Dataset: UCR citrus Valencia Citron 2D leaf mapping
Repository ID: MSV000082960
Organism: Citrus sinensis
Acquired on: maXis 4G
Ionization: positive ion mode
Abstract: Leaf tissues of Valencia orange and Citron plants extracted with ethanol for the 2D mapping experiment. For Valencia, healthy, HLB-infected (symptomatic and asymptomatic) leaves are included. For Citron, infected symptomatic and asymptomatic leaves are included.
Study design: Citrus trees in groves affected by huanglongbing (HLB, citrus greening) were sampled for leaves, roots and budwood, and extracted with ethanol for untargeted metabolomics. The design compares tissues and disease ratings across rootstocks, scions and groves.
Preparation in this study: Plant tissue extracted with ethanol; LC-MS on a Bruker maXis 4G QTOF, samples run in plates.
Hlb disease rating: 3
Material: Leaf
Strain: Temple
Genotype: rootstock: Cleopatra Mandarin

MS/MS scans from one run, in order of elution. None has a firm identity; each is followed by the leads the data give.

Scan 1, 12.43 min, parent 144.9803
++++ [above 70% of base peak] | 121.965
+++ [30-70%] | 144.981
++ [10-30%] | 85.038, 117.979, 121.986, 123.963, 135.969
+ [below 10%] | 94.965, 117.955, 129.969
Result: Tentative composition C2H7ClO3P+. A better scan would help confirm this. Some main peaks are unassigned, so the spectrum may be mixed.

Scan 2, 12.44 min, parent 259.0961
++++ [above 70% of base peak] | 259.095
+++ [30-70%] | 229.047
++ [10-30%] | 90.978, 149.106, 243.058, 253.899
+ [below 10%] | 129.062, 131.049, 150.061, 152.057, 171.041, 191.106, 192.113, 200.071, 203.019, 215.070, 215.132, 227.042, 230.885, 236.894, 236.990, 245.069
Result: Tentative composition C15H15O4+.

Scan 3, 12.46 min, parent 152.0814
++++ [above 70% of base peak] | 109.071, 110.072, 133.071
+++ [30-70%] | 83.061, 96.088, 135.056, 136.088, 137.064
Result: Ion C7H10N3O+, likely [M+H]+ of C7H9N3O; structure open.

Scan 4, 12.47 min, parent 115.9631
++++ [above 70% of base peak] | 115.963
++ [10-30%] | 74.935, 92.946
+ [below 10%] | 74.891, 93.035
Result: Likely inorganic or metal-containing ion. A better scan would help confirm this.

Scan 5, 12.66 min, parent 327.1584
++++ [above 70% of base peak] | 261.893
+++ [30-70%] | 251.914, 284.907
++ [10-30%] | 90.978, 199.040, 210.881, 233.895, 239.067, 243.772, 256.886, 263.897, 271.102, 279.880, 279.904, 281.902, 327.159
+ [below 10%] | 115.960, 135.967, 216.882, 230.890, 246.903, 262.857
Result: Tentative composition C20H23O4+. A better scan would help confirm this. Some main peaks are unassigned, so the spectrum may be mixed.

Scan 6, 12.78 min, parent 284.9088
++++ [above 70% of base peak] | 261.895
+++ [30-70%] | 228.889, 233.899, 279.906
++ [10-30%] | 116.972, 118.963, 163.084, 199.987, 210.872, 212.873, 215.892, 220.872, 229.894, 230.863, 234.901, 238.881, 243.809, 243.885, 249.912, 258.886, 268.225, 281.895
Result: Likely inorganic or metal-containing ion. A better scan would help confirm this.

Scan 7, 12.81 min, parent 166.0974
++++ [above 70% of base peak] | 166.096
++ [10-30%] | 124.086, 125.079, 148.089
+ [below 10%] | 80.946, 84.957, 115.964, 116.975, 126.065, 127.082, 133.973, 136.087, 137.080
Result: Tentative composition C8H12N3O+. A better scan would help confirm this.

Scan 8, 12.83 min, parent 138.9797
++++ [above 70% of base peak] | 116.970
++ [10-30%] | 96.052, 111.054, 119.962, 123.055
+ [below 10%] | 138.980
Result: Likely inorganic or metal-containing ion. A better scan would help confirm this.
